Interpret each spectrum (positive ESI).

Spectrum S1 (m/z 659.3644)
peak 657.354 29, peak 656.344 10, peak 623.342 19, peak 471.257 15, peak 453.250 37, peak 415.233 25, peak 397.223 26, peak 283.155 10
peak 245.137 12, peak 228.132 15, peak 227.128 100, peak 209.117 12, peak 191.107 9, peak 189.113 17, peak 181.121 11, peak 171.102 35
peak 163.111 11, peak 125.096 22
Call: Precursor loses 2 H2O to 623.342. No formula scored well. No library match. It comes off at 386 s.

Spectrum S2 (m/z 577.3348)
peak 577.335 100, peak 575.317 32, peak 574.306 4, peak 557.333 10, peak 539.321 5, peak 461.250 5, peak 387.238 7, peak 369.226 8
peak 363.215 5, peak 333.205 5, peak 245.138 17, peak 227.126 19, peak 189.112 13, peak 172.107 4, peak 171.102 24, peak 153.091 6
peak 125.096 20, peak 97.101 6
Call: Low-mass fragments fit 97.101 C7H13+. No formula scored well. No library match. It comes off at 387 s.

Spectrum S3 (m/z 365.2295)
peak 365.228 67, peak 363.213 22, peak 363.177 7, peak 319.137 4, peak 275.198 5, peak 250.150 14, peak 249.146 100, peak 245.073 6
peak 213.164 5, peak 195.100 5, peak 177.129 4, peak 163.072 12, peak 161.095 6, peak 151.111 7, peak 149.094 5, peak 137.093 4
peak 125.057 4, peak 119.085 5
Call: Formula candidates: C19H34NaO5+ 0.11. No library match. It comes off at 388 s.

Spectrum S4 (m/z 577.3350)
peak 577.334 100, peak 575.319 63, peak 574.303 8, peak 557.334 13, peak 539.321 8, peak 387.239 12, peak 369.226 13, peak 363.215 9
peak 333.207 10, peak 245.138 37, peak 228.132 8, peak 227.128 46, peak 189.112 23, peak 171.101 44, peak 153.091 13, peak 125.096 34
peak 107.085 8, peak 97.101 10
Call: Formula candidates: C32H49O9+ 0.66. If C32H49O9+: main product ions: 539.321 C29H47O9+, 387.239 C20H35O7+, 369.226 C20H33O6+, 363.215 C21H31O5+, 333.207 C20H29O4+, 245.138 C12H21O5+, 227.128 C12H19O4+, 189.112 C9H17O4+, 171.101 C9H15O3+, 153.091 C9H13O2+, 107.085 C8H11+, 97.101 C7H13+. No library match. It comes off at 388 s.

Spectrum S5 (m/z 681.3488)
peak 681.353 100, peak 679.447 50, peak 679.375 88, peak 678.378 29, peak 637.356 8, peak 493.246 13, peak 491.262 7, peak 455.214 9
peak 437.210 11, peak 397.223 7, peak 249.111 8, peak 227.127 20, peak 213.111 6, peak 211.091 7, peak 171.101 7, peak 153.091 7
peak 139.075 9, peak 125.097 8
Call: No formula scored well. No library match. It comes off at 389 s.

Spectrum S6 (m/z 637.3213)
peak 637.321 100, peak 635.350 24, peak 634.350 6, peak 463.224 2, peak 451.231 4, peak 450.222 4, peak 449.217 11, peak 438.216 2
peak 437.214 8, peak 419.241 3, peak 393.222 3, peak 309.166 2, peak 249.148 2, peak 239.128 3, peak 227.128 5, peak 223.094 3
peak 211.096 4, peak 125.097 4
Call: No formula scored well. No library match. It comes off at 389 s.

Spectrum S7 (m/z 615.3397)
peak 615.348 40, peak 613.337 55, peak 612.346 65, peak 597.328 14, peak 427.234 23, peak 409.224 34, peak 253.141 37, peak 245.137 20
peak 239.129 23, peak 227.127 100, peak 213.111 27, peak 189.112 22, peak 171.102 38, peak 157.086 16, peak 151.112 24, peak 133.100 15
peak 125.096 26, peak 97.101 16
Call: Precursor loses H2O to 597.328. Low-mass fragments fit 97.101 C7H13+. No formula scored well. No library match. It comes off at 391 s.

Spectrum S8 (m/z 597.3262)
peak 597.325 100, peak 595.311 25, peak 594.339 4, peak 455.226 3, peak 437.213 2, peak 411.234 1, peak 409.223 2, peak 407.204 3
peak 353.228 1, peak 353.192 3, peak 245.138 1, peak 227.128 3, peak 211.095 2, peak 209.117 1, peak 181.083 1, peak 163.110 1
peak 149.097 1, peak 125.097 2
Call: Tentative composition C29H50NaO11+. Another ion of the same compound would help confirm this. It comes off at 391 s.

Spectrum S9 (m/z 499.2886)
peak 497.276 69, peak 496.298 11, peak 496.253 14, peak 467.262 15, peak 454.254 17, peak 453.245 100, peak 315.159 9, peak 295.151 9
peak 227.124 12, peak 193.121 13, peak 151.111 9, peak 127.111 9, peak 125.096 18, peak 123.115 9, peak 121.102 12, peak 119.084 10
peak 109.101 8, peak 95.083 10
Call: Precursor loses CH4O to 467.262, C2H6O to 453.245. Low-mass fragments fit 121.102 C9H13+, 109.101 C8H13+. No formula scored well. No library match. It comes off at 392 s.

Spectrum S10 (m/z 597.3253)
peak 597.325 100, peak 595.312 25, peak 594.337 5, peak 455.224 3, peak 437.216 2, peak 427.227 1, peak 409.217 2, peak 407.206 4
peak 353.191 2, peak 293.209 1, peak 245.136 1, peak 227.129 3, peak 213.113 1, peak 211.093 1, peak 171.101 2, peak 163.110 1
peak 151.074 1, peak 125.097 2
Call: Tentative composition C29H50NaO11+. Another ion of the same compound would help confirm this. It comes off at 392 s.

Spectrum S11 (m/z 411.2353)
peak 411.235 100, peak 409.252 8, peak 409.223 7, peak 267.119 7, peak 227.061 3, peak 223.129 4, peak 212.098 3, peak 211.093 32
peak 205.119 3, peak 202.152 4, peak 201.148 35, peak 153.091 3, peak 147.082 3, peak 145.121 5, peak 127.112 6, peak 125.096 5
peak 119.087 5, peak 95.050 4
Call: Tentative composition C20H36NaO7+. It comes off at 397 s.
Assigned peaks: 95.050 = C6H7O+; 127.112 = C8H15O+; 145.121 = C8H17O2+; 153.091 = C9H13O2+; 201.148 = C11H21O3+; 205.119 = C11H18NaO2+; 211.093 = C9H16NaO4+; 267.119 = C12H20NaO5+; 411.235 = precursor

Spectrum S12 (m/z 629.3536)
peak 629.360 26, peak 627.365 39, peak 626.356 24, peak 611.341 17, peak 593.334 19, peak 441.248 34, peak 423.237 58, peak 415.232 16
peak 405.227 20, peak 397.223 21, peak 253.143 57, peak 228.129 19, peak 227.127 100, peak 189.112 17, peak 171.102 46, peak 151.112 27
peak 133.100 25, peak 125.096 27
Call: Precursor loses H2O to 611.341, 2 H2O to 593.334. Formula candidates: C32H53O12+ 0.57. The first would be C32H52O12 as [M+H]+. If C32H53O12+: fragments: 611.341 C32H51O11+, 593.334 C32H49O10+, 441.248 C23H37O8+, 423.237 C23H35O7+, 415.232 C21H35O8+, 405.227 C23H33O6+, 397.223 C21H33O7+, 253.143 C14H21O4+, 227.127 C12H19O4+, 189.112 C9H17O4+, 171.102 C9H15O3+, 151.112 C10H15O+, 133.100 C10H13+. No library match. It comes off at 402 s.

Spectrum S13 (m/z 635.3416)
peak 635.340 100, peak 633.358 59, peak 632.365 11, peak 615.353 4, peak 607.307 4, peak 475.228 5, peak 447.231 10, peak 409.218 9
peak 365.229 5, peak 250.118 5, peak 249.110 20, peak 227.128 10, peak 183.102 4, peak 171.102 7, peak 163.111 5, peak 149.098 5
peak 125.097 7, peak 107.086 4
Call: Low-mass fragments fit 107.086 C8H11+. No formula scored well. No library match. It comes off at 403 s.

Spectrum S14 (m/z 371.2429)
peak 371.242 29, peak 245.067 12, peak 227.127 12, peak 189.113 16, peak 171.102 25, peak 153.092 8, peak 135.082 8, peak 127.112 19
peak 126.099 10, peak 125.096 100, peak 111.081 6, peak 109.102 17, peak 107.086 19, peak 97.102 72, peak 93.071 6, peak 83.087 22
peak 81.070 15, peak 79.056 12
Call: Ion C20H35O6+, likely [M+H]+ of C20H34O6; structure open. A better scan would help confirm this. Estimated probability 0.76. It comes off at 404 s.
Assigned peaks: 81.070 = C6H9+; 83.087 = C6H11+; 93.071 = C7H9+; 97.102 = C7H13+; 107.086 = C8H11+; 109.102 = C8H13+; 111.081 = C7H11O+; 127.112 = C8H15O+; 153.092 = C9H13O2+; 171.102 = C9H15O3+; 189.113 = C9H17O4+; 227.127 = C12H19O4+; 371.242 = precursor

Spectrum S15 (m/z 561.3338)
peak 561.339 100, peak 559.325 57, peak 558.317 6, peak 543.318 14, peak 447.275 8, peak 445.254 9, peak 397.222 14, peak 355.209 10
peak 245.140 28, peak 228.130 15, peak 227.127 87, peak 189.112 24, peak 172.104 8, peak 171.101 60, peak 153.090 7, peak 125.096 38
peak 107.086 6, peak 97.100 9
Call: Low-mass fragments fit 107.086 C8H11+, 97.100 C7H13+. No formula scored well. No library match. It comes off at 406 s.

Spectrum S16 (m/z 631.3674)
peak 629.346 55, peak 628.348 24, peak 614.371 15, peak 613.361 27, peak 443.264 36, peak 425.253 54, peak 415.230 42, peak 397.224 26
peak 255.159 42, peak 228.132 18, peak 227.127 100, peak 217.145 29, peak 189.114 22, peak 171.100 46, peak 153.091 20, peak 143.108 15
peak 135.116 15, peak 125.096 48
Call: Ion C32H55O12+, likely [M+H]+ of C32H54O12; structure open. Likely class: Glycerolipids. Estimated probability 0.90. It comes off at 408 s.
Assigned peaks: 135.116 = C10H15+; 153.091 = C9H13O2+; 171.100 = C9H15O3+; 217.145 = C11H21O4+; 227.127 = C12H19O4+; 255.159 = C14H23O4+; 397.224 = C21H33O7+; 415.230 = C21H35O8+; 425.253 = C23H37O7+; 443.264 = C23H39O8+; 613.361 = C32H53O11+ (loss of H2O); 614.371 = C32H54O11+•
Candidates for C32H54O12 [M+H]+, with the chance of each: CCOC(=O)CCCCCCCC(=O)OCC(COC(=O)CCCCCCCC(=O)O)OC(=O)CCCCCCCC(=O)O (in silico): 7%; CCOC(=O)CCCCCCCC(=O)OC(COC(=O)CCCCCCCC(=O)O)COC(=O)CCCCCCCC(=O)O (in silico): 3%; none of these: 90%

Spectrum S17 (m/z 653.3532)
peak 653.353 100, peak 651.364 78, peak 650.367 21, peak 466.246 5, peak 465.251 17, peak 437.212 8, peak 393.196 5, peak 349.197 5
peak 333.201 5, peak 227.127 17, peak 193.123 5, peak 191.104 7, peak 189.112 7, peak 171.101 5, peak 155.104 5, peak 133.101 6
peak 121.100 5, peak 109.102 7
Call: Composition C32H54NaO12+; not identified further. Another ion of the same compound would help confirm this. It comes off at 409 s.

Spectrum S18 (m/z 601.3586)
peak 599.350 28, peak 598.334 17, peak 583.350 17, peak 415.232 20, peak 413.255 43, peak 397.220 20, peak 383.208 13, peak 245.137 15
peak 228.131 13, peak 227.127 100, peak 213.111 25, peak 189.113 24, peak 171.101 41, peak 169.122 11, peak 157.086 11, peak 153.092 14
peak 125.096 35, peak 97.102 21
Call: Precursor loses H2O to 583.350. Formula candidates: C31H53O11+ 0.66. The first would be C31H52O11 as [M+H]+. If C31H53O11+: fragments: 583.350 C31H51O10+, 415.232 C21H35O8+, 413.255 C22H37O7+, 397.220 C21H33O7+, 383.208 C20H31O7+, 245.137 C12H21O5+, 227.127 C12H19O4+, 213.111 C11H17O4+, 189.113 C9H17O4+, 171.101 C9H15O3+, 169.122 C10H17O2+, 157.086 C8H13O3+, 153.092 C9H13O2+, 97.102 C7H13+. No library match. It comes off at 410 s.

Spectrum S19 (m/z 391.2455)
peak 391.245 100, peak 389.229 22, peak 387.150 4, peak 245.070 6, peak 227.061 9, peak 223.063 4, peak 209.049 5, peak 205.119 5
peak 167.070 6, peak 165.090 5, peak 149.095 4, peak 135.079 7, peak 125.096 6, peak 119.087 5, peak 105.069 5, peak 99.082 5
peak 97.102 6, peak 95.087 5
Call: Tentative composition C21H36NaO5+. A better scan would help confirm this. It comes off at 414 s.

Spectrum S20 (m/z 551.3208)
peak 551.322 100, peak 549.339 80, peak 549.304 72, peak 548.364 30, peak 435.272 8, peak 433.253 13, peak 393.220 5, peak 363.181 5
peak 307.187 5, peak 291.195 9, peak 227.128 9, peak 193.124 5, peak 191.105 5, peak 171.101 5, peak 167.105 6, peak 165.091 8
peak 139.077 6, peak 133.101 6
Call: Low-mass fragments fit 139.077 C8H11O2+, 133.101 C10H13+. No formula scored well. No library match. It comes off at 415 s.

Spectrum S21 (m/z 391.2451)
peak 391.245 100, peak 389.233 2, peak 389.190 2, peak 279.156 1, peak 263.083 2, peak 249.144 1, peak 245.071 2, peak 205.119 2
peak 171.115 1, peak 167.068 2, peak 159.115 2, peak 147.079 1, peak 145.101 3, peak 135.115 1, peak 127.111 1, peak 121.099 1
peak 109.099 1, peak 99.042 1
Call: Tentative composition C21H36NaO5+. Estimated probability 0.59. It comes off at 417 s.
Assigned peaks: 99.042 = C3H8NaO2+; 127.111 = C8H15O+; 145.101 = C11H13+; 147.079 = C10H11O+; 167.068 = C7H12NaO3+; 205.119 = C11H18NaO2+; 279.156 = C14H24NaO4+; 391.245 = precursor

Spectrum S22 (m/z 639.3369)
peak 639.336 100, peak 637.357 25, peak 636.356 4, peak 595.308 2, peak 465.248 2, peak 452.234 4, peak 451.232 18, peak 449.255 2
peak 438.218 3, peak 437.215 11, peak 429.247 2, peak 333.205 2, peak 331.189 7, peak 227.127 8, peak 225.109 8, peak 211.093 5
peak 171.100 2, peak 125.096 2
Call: No formula scored well. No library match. It comes off at 420 s.

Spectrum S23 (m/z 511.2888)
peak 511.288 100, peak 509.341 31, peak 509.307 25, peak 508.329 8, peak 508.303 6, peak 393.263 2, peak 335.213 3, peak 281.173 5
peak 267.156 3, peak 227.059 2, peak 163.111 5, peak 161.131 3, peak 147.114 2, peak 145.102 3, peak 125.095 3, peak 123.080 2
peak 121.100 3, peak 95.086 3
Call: Low-mass fragments fit 145.102 C11H13+, 95.086 C7H11+. No formula scored well. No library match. It comes off at 421 s.

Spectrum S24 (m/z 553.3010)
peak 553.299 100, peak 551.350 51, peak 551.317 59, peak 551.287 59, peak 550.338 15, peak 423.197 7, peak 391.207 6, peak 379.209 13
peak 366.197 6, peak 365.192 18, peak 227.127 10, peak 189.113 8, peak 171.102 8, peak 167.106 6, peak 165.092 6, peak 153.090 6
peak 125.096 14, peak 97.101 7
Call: Low-mass fragments fit 97.101 C7H13+. No formula scored well. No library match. It comes off at 426 s.

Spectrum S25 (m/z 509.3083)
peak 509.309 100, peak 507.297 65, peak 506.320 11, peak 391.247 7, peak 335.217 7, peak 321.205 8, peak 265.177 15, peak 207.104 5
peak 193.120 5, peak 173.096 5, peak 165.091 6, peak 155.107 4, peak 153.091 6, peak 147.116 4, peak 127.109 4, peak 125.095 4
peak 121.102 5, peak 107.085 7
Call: Low-mass fragments fit 147.116 C11H15+, 121.102 C9H13+, 107.085 C8H11+. No formula scored well. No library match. It comes off at 427 s.

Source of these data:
Sample origin: Homo sapiens
Instrument: maXis
Study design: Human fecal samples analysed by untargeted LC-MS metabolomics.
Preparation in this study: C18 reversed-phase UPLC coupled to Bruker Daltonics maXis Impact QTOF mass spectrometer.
Sample: method: C18 reversed-phase UPLC, Bruker maXis Impact QTOF; material: feces
Study: ONR - Human- QTOF
Repository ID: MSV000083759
